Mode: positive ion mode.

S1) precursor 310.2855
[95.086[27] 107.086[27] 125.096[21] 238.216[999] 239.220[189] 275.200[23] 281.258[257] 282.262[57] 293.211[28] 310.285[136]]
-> Candidate ion formulas, none certain: C18H36N3O+ (74% of fragment height). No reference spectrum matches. Retention 4.4 min.

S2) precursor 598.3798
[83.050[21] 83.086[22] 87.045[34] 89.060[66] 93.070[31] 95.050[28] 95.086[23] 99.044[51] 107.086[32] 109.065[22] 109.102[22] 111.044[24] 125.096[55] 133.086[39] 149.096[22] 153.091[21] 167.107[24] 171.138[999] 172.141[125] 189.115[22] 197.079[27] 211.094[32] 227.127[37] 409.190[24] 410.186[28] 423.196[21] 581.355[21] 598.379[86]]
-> Small ions: 125.096 C8H13O+, 99.044 C5H7O2+, 89.060 C4H9O2+. No confident formula. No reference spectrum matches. Retention 4.6 min.

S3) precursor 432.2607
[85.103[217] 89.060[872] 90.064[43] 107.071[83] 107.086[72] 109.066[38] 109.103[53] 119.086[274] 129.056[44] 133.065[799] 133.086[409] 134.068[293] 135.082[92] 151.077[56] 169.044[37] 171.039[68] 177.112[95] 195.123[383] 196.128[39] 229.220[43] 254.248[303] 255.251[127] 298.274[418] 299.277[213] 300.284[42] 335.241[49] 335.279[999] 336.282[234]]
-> Small ions: 119.086 C9H11+, 107.086 C8H11+, 107.071 C4H11O3+, 89.060 C4H9O2+. Possible markers: 89.060 (polyethylene glycol unit). No confident formula. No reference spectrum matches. Retention 4.8 min.

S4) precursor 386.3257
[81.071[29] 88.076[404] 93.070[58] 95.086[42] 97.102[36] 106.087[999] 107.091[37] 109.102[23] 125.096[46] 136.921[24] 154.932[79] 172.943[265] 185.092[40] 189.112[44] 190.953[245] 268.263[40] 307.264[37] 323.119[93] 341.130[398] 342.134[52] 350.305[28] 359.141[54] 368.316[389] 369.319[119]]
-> Ion formula probably C22H44NO4+. Retention 4.9 min.
Annotated peaks: m/z 88.076 C4H10NO+; m/z 93.070 C7H9+; m/z 95.086 C7H11+; m/z 106.087 C4H12NO2+; m/z 125.096 C8H13O+; m/z 189.112 C9H17O4+; m/z 368.316 C22H42NO3+ loss of H2O

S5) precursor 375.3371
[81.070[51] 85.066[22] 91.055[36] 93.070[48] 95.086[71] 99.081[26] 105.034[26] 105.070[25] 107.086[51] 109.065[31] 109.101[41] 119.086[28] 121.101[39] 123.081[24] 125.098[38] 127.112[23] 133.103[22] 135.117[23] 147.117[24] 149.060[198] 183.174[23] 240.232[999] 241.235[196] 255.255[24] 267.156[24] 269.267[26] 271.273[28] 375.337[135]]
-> [M]+ of C24H43N2O; a weak lead is benzyl-[3-(dodecanoylamino)propyl]-dimethylazanium, CCCCCCCCCCCC(=O)NCCC[N+](C)(C)Cc1ccccc1 or something close to it. Class: Benzene and substituted derivatives. Retention 5.0 min.
Annotated peaks: m/z 81.070 C6H9+; m/z 93.070 C7H9+; m/z 95.086 C7H11+; m/z 107.086 C8H11+; m/z 109.101 C8H13+; m/z 240.232 C15H30NO+; m/z 375.337 C24H43N2O+ precursor
Candidates for C24H43N2O [M]+, with the chance of each: benzyl-[3-(dodecanoylamino)propyl]-dimethylazanium, CCCCCCCCCCCC(=O)NCCC[N+](C)(C)Cc1ccccc1 (0.68); something else (0.32)

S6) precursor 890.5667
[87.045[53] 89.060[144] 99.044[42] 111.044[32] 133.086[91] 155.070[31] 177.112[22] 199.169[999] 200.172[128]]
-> Small ions: 133.086 C6H13O3+, 89.060 C4H9O2+, 87.045 C4H7O2+. No confident formula. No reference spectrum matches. Retention 5.0 min.

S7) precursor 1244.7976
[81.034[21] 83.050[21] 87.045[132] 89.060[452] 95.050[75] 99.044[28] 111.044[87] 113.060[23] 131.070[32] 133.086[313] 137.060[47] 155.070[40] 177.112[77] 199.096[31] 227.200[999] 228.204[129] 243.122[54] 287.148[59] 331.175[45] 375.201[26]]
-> Small ions: 133.086 C6H13O3+, 111.044 C6H7O2+, 95.050 C6H7O+, 89.060 C4H9O2+, 87.045 C4H7O2+. Possible markers: 133.086 (polyethylene glycol unit), 89.060 (polyethylene glycol unit). No confident formula. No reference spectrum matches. Retention 5.2 min.

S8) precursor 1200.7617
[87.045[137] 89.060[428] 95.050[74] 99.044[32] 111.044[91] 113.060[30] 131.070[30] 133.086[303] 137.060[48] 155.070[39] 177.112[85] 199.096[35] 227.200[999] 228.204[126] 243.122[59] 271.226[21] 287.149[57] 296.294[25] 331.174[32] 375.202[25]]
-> Small ions: 111.044 C6H7O2+, 95.050 C6H7O+, 89.060 C4H9O2+, 87.045 C4H7O2+. Possible markers: 89.060 (polyethylene glycol unit). No confident formula. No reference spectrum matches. Retention 5.2 min.

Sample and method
Listed for the study as a whole: Homo sapiens, environmental samples
Instrument: Orbitrap (Q-Exactive)
Preparation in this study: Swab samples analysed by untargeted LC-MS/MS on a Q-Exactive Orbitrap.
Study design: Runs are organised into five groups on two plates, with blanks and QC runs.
Run details: material: swab
